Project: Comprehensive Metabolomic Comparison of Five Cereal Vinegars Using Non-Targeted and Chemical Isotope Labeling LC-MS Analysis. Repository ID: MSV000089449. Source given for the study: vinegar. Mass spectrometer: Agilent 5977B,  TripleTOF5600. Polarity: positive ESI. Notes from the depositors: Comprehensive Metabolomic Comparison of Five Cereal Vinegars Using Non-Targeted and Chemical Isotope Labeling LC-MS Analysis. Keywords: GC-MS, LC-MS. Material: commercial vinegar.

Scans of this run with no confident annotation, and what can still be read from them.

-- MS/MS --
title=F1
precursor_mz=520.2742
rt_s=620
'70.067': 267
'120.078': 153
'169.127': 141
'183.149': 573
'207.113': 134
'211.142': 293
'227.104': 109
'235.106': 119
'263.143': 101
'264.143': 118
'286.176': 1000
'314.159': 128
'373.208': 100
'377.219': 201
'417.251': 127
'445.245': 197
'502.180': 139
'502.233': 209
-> Best ion formula, uncertain: C25H38N5O7+.
Candidates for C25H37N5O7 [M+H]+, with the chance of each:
CCC(C)C(NC(=O)C1CCCN1C(=O)C(C)NC(=O)C(N)Cc1ccc(O)cc1)C(=O)NCC(=O)O (in silico): 0.08
CC(=O)NCCCCC(NC(=O)C1CCCN1C(=O)C(Cc1ccccc1)NC(=O)C(N)CO)C(=O)O (in silico): 0.04
something else: 0.88
Peaks:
183.149 C10H19N2O+
207.113 C11H15N2O2+
211.142 C9H17N5O+•
227.104 C13H13N3O+•
263.143 C19H19O+
286.176 C13H24N3O4+
373.208 C16H29N4O6+
377.219 C19H29N4O4+
417.251 C22H33N4O4+
445.245 C23H33N4O5+ (C2H5NO2 lost)

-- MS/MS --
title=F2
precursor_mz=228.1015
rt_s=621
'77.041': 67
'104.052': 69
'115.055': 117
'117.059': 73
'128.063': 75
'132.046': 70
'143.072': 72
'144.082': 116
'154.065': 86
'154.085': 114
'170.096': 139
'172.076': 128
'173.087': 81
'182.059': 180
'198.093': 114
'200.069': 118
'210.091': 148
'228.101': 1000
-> Candidate ion formulas, none certain: C14H14NO2+ (score 0.95, explains 48%). If C14H14NO2+: fragment formulas: 210.091 C14H12NO+, 182.059 C12H8NO+, 172.076 C11H10NO+, 170.096 C12H12N+, 154.065 C11H8N+, 115.055 C9H7+. Mass differences fit H2O to 210.091.

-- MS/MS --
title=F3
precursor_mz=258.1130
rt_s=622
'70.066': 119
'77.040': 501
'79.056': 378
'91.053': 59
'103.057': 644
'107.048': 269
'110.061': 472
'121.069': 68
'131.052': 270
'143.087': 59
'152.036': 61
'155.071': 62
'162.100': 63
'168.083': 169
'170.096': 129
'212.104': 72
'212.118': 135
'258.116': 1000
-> Small ions: 170.096 C12H12N+, 143.087 C11H11+, 110.061 C6H8NO+, 70.066 C4H8N+.

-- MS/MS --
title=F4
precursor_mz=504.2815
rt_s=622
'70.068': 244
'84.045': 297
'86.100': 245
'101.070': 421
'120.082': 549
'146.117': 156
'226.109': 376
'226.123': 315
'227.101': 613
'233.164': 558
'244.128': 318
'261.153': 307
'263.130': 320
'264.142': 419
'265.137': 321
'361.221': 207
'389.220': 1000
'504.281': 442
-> Best ion formula, uncertain: C25H38N5O6+.
Peaks:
84.045 C4H6NO+
101.070 C4H9N2O+
120.082 C8H10N+
226.123 C15H16NO+
227.101 C8H13N5O3+•
233.164 C14H21N2O+
244.128 C10H18N3O4+
261.153 C19H19N+•
389.220 C20H29N4O4+
504.281 precursor

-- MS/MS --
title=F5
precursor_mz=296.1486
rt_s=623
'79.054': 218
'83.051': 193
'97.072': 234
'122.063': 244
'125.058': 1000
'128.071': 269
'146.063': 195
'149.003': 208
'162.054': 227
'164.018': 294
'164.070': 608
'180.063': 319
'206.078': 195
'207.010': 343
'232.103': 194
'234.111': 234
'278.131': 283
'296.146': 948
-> Small ions: 79.054 C6H7+.

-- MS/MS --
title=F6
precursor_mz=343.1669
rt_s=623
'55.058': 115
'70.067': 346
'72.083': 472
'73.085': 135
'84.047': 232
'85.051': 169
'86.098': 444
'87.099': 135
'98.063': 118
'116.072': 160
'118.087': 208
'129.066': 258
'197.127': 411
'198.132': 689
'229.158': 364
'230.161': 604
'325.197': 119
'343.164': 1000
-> Small ions: 118.087 C5H12NO2+, 116.072 C5H10NO2+.

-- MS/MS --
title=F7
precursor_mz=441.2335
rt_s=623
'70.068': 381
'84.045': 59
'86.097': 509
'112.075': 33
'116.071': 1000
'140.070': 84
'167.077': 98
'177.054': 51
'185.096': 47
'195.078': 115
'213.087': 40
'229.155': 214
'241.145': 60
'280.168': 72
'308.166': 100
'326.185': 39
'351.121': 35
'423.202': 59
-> C20H33N4O7+; most likely C20H32N4O7 as [M+H]+. No structure assigned.
Candidates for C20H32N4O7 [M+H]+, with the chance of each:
CCC(C)C(NC(=O)C(NC(=O)C1CCC(=O)N1)C(C)O)C(=O)N1CCCC1C(=O)O (in silico): 0.05
CC(C)CC(NC(=O)C(NC(=O)C1CCC(=O)N1)C(C)O)C(=O)N1CCCC1C(=O)O (in silico): 0.05
something else: 0.90
Peaks:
84.045 C4H6NO+
86.097 C5H12N+
116.071 C5H10NO2+
140.070 C7H10NO2+
177.054 C10H9O3+
185.096 C13H13O+
195.078 C9H11N2O3+
229.155 C11H21N2O3+

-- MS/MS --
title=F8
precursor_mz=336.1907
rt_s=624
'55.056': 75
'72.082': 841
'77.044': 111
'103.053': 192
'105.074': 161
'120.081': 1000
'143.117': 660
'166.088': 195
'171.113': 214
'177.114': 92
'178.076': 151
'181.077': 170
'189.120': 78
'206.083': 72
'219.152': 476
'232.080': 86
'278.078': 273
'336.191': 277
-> C17H26N3O4+; most likely C17H25N3O4 as [M+H]+. No structure assigned.
Candidates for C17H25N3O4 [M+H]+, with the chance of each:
Val-Ala-Phe, CC(NC(=O)C(N)C(C)C)C(=O)NC(Cc1ccccc1)C(=O)O: 0.20
Ala-Val-Phe, CC(N)C(=O)NC(C(=O)NC(Cc1ccccc1)C(=O)O)C(C)C: 0.13
Val-Phe-Ala, CC(NC(=O)C(Cc1ccccc1)NC(=O)C(N)C(C)C)C(=O)O: 0.05
something else: 0.62
Peaks:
103.053 C8H7+
120.081 C8H10N+
143.117 C7H15N2O+
171.113 C8H15N2O2+
181.077 C12H9N2+
336.191 precursor
